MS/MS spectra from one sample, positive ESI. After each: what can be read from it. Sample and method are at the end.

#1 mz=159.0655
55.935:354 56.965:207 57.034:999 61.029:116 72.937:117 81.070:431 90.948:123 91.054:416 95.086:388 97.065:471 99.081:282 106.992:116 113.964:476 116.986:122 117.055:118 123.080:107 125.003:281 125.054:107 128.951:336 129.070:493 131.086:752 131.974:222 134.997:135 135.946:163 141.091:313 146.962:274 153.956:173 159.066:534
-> Likely formula C7H10O4 ([M+H]+, ion C7H11O4+). Some main peaks are unassigned, so the spectrum may be mixed. Retention time: 156 s.

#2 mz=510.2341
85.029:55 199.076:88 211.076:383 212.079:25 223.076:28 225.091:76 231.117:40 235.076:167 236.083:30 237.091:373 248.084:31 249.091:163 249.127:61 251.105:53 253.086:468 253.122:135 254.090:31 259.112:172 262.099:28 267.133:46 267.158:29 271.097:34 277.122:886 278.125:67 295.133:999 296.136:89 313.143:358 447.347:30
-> Likely formula C25H32O10 ([M+NH4]+, ion C25H36NO10+). Retention time: 148 s.
Annotated peaks: 313.143 = C19H21O4+ | 277.122 = C19H17O2+ | 259.112 = C19H15O+ | 253.122 = C17H17O2+ | 253.086 = C16H13O3+ | 249.127 = C18H17O+ | 249.091 = C17H13O2+ | 237.091 = C16H13O2+ | 235.076 = C16H11O2+ | 231.117 = C18H15+ | 225.091 = C15H13O2+ | 211.076 = C14H11O2+ | 199.076 = C13H11O2+ | 85.029 = C4H5O2+

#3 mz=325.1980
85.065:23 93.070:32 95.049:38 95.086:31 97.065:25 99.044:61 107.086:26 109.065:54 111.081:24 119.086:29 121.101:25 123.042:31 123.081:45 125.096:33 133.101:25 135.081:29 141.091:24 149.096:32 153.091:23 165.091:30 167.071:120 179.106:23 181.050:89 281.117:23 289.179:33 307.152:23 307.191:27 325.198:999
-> Small ions: 119.086 C9H11+, 107.086 C8H11+, 95.086 C7H11+, 93.070 C7H9+, 85.065 C5H9O+. Retention time: 154 s.

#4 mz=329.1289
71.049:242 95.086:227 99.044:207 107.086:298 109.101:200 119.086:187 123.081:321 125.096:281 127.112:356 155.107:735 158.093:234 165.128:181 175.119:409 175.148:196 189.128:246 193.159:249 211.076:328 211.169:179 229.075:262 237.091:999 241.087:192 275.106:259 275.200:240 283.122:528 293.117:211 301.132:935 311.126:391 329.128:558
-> Reads as metal adduct ion. This scan alone may not settle the call. Retention time: 152 s.

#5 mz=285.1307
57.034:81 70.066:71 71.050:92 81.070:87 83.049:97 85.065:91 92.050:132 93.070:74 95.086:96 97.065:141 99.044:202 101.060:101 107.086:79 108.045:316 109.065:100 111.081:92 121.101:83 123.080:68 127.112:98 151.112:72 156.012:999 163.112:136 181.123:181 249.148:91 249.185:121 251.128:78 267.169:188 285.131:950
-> Composition C12H22NaO6+; not identified further. Another ion of the same compound would help confirm this. Retention time: 154 s.

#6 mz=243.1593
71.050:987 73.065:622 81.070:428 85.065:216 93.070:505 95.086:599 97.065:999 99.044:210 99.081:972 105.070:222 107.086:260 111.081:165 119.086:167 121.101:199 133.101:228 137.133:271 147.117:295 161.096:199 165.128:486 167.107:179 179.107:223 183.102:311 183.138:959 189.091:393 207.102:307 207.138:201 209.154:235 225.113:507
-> Likely formula C13H22O4 ([M+H]+, ion C13H23O4+). Retention time: 164 s.
Annotated peaks: 207.138 = C13H19O2+ (2 H2O lost) | 183.138 = C11H19O2+ (C2H4O2 lost) | 183.102 = C10H15O3+ (C3H8O lost) | 179.107 = C11H15O2+ (C2H8O2 lost) | 167.107 = C10H15O2+ (C3H8O2 lost) | 165.128 = C11H17O+ (C2H6O3 lost) | 161.096 = C11H13O+ (C2H10O3 lost) | 147.117 = C11H15+ (C2H8O4 lost) | 137.133 = C10H17+ | 119.086 = C9H11+ | 111.081 = C7H11O+ | 107.086 = C8H11+ | 105.070 = C8H9+ | 99.081 = C6H11O+ | 99.044 = C5H7O2+ | 97.065 = C6H9O+ | 95.086 = C7H11+ | 93.070 = C7H9+ | 85.065 = C5H9O+ | 81.070 = C6H9+ | 73.065 = C4H9O+ | 71.050 = C4H7O+

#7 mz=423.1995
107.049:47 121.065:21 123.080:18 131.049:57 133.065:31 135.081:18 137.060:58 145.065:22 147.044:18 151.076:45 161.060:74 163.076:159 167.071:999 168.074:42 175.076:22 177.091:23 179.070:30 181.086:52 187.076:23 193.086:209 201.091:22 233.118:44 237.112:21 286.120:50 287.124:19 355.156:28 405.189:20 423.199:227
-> Tentatively 5,5'-Dimethoxysecoisolariciresinol, COc1cc(CC(CO)C(CO)Cc2cc(OC)c(O)c(OC)c2)cc(OC)c1O (C22H30O8, [M+H]+). Likely class: Dibenzylbutane lignans. Retention time: 159 s.
Annotated peaks: 423.199 = C22H31O8+ precursor | 233.118 = C14H17O3+ | 193.086 = C11H13O3+ | 181.086 = C10H13O3+ | 167.071 = C9H11O3+ | 163.076 = C10H11O2+ | 161.060 = C10H9O2+ | 151.076 = C9H11O2+ | 137.060 = C8H9O2+ | 131.049 = C9H7O+ | 107.049 = C7H7O+
Possible structures for C22H30O8 [M+H]+ (probability): 5,5'-Dimethoxysecoisolariciresinol, COc1cc(CC(CO)C(CO)Cc2cc(OC)c(O)c(OC)c2)cc(OC)c1O, p=0.56 | COc1cc(CC(O)C(O)CC(O)CCc2cc(OC)c(O)c(OC)c2)ccc1O, p=0.04 | not listed, p=0.40

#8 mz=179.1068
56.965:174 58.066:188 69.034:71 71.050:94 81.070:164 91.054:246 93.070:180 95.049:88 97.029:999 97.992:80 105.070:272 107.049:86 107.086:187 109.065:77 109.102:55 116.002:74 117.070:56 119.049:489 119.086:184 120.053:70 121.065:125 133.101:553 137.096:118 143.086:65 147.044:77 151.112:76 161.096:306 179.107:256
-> Likely formula C11H14O2 ([M+H]+, ion C11H15O2+). Retention time: 147 s.
Annotated peaks: 179.107 = C11H15O2+ precursor | 161.096 = C11H13O+ (H2O lost) | 151.112 = C10H15O+ (CO lost) | 143.086 = C11H11+ (2 H2O lost) | 137.096 = C9H13O+ (C2H2O lost) | 121.065 = C8H9O+ (C3H6O lost) | 119.086 = C9H11+ (C2H4O2 lost) | 119.049 = C8H7O+ (C3H8O lost) | 117.070 = C9H9+ (C2H6O2 lost) | 109.102 = C8H13+ (C3H2O2 lost) | 109.065 = C7H9O+ (C4H6O lost) | 107.086 = C8H11+ (C3H4O2 lost) | 107.049 = C7H7O+ (C4H8O lost) | 105.070 = C8H9+ (C3H6O2 lost) | 97.029 = C5H5O2+ (C6H10 lost) | 95.049 = C6H7O+ (C5H8O lost) | 93.070 = C7H9+ (C4H6O2 lost) | 91.054 = C7H7+ (C4H8O2 lost) | 81.070 = C6H9+ (C5H6O2 lost) | 71.050 = C4H7O+ | 69.034 = C4H5O+

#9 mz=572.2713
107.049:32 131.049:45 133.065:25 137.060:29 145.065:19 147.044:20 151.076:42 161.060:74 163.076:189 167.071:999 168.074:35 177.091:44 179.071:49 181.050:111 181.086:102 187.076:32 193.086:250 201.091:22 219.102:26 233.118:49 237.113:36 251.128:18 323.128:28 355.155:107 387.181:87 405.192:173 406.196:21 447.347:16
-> [M+NH4]+ of C27H38O12; a weak lead is Ssioriside, COc1cc(CC(CO)C(COC2OCC(O)C(O)C2O)Cc2cc(OC)c(O)c(OC)c2)cc(OC)c1O or something close to it. Retention time: 160 s.
Annotated peaks: 405.192 = C22H29O7+ | 233.118 = C14H17O3+ | 193.086 = C11H13O3+ | 181.086 = C10H13O3+ | 181.050 = C9H9O4+ | 179.071 = C10H11O3+ | 177.091 = C11H13O2+ | 167.071 = C9H11O3+ | 163.076 = C10H11O2+ | 161.060 = C10H9O2+ | 151.076 = C9H11O2+ | 131.049 = C9H7O+
Possible structures for C27H38O12 [M+NH4]+ (probability): Ssioriside, COc1cc(CC(CO)C(COC2OCC(O)C(O)C2O)Cc2cc(OC)c(O)c(OC)c2)cc(OC)c1O, p=0.69 | not listed, p=0.31

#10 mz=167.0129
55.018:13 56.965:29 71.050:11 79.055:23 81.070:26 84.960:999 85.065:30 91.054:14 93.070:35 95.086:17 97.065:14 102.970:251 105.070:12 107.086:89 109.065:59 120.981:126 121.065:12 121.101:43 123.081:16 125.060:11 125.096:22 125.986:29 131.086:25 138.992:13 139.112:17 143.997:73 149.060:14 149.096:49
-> Reads as inorganic or metal-containing ion. Retention time: 157 s.

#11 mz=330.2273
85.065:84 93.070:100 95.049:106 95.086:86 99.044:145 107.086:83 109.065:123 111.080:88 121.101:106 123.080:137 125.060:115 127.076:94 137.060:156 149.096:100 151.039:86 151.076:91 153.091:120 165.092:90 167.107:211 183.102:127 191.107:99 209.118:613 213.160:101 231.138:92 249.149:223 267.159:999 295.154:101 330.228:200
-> Likely formula C17H28O5 ([M+NH4]+, ion C17H32NO5+). Retention time: 160 s.
Annotated peaks: 330.228 = C17H32NO5+ precursor | 267.159 = C15H23O4+ (C2H9NO lost) | 249.149 = C15H21O3+ (C2H11NO2 lost) | 231.138 = C15H19O2+ (C2H13NO3 lost) | 183.102 = C10H15O3+ | 167.107 = C10H15O2+ | 165.092 = C10H13O2+ | 153.091 = C9H13O2+ | 151.076 = C9H11O2+ | 151.039 = C8H7O3+ | 149.096 = C10H13O+ | 137.060 = C8H9O2+ | 127.076 = C7H11O2+ | 125.060 = C7H9O2+ | 111.080 = C7H11O+ | 109.065 = C7H9O+ | 107.086 = C8H11+ | 99.044 = C5H7O2+ | 95.086 = C7H11+ | 95.049 = C6H7O+ | 93.070 = C7H9+ | 85.065 = C5H9O+
Possible structures for C17H28O5 [M+NH4]+ (probability): Arteether, CCOC1OC2OC3(C)CCC4C(C)CCC(C1C)C24OO3, p=0.22 | not listed, p=0.78

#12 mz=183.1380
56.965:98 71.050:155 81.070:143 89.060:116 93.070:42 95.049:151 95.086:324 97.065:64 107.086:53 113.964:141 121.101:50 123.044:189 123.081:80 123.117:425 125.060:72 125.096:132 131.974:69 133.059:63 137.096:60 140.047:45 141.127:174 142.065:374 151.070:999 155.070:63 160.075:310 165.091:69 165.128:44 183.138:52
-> Likely formula C11H18O2 ([M+H]+, ion C11H19O2+). Some main peaks are unassigned, so the spectrum may be mixed. Retention time: 154 s.

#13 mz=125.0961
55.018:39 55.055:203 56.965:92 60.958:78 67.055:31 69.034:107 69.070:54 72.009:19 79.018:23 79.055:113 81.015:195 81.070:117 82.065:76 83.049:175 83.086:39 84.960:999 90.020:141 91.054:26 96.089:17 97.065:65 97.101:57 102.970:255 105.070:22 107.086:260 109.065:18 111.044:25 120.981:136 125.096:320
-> Likely formula C8H12O ([M+H]+, ion C8H13O+). Some main peaks are unassigned, so the spectrum may be mixed. Retention time: 150 s.

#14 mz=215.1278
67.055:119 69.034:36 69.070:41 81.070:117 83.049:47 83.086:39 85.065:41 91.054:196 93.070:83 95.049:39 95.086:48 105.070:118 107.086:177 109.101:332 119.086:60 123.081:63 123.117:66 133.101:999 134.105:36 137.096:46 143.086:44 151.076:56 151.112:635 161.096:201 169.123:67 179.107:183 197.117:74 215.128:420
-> A weak lead: FA 11:2;O2, C11H18O4, [M+H]+. Retention time: 164 s.
Annotated peaks: 215.128 = C11H19O4+ precursor | 197.117 = C11H17O3+ (H2O lost) | 179.107 = C11H15O2+ (2 H2O lost) | 169.123 = C10H17O2+ (CH2O2 lost) | 161.096 = C11H13O+ (3 H2O lost) | 151.112 = C10H15O+ (CH2O2 + H2O lost) | 151.076 = C9H11O2+ (C2H8O2 lost) | 143.086 = C11H11+ (H8O4 lost) | 137.096 = C9H13O+ (C2H6O3 lost) | 123.117 = C9H15+ (C2H4O4 lost) | 119.086 = C9H11+ (C2H8O4 lost) | 109.101 = C8H13+ | 107.086 = C8H11+ | 105.070 = C8H9+ | 95.086 = C7H11+ | 93.070 = C7H9+ | 91.054 = C7H7+ | 85.065 = C5H9O+ | 83.049 = C5H7O+ | 81.070 = C6H9+ | 69.070 = C5H9+ | 67.055 = C5H7+

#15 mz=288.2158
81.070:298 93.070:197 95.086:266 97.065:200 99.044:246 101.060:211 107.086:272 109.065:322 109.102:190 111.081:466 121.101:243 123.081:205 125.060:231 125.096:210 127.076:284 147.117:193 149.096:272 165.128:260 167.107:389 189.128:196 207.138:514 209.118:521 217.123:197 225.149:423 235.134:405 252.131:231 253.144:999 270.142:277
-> Best ion formula, uncertain: C15H30NO4+. This scan alone may not settle the call. Retention time: 162 s.
Annotated peaks: 225.149 = C13H21O3+ (C2H9NO lost) | 207.138 = C13H19O2+ (C2H11NO2 lost) | 189.128 = C13H17O+ (C2H13NO3 lost) | 149.096 = C10H13O+ | 147.117 = C11H15+ | 127.076 = C7H11O2+ | 125.060 = C7H9O2+ | 111.081 = C7H11O+ | 109.102 = C8H13+ | 109.065 = C7H9O+ | 107.086 = C8H11+ | 101.060 = C5H9O2+ | 99.044 = C5H7O2+ | 97.065 = C6H9O+ | 95.086 = C7H11+ | 93.070 = C7H9+ | 81.070 = C6H9+

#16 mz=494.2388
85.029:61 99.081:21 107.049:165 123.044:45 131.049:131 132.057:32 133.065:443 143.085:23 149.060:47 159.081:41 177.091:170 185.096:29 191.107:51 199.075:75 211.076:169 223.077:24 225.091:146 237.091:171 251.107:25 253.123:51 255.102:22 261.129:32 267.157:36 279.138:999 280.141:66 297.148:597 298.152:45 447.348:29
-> Likely formula C25H32O9 ([M+NH4]+, ion C25H36NO9+). Likely class: Lignan glycosides. Retention time: 155 s.
Annotated peaks: 297.148 = C19H21O3+ | 253.123 = C17H17O2+ | 237.091 = C16H13O2+ | 225.091 = C15H13O2+ | 211.076 = C14H11O2+ | 199.075 = C13H11O2+ | 191.107 = C12H15O2+ | 177.091 = C11H13O2+ | 159.081 = C11H11O+ | 149.060 = C9H9O2+ | 133.065 = C9H9O+ | 131.049 = C9H7O+ | 123.044 = C7H7O2+ | 107.049 = C7H7O+ | 85.029 = C4H5O2+
Possible structures for C25H32O9 [M+NH4]+ (probability): OCC1OC(Oc2ccc3cc2Oc2ccc(cc2)CCC(O)CC(O)CC3)C(O)C(O)C1O (in silico), p=0.10 | not listed, p=0.90

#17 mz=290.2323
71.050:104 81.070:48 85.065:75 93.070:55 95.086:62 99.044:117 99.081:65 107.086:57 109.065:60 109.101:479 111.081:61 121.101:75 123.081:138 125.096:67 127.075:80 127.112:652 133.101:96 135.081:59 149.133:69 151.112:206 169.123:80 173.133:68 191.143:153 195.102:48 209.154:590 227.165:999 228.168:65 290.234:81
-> Likely formula C15H28O4 ([M+NH4]+, ion C15H32NO4+). Retention time: 149 s.
Annotated peaks: 290.234 = C15H32NO4+ precursor | 227.165 = C13H23O3+ (C2H9NO lost) | 209.154 = C13H21O2+ (C2H11NO2 lost) | 191.143 = C13H19O+ (C2H13NO3 lost) | 173.133 = C13H17+ | 151.112 = C10H15O+ | 149.133 = C11H17+ | 135.081 = C9H11O+ | 127.112 = C8H15O+ | 127.075 = C7H11O2+ | 111.081 = C7H11O+ | 109.101 = C8H13+ | 109.065 = C7H9O+ | 107.086 = C8H11+ | 99.081 = C6H11O+ | 99.044 = C5H7O2+ | 95.086 = C7H11+ | 93.070 = C7H9+ | 85.065 = C5H9O+ | 81.070 = C6H9+ | 71.050 = C4H7O+

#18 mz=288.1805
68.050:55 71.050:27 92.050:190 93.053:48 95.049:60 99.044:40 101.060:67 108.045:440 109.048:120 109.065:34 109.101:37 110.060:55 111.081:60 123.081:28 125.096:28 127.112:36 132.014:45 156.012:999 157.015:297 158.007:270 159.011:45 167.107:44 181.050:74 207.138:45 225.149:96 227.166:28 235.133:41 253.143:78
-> Best ion formula, uncertain: C14H26NO5+. This scan alone may not settle the call. Retention time: 149 s.

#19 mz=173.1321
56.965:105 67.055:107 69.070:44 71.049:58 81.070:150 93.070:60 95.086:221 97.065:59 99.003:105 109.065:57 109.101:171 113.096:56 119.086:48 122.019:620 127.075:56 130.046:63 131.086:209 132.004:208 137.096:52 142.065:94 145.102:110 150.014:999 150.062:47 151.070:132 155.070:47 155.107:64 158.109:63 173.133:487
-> Best ion formula, uncertain: C13H17+. Some main peaks are unassigned, so the spectrum may be mixed. Retention time: 156 s.

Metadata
Species: Homo sapiens
Mass spectrometer: Q Exactive
Clinical group: healthy
Extract: ethanol-water (9:1)
Material: arm skin
Method: C18 positive ESI, Q Exactive
Dataset: Amerindians UrbanizationGradient
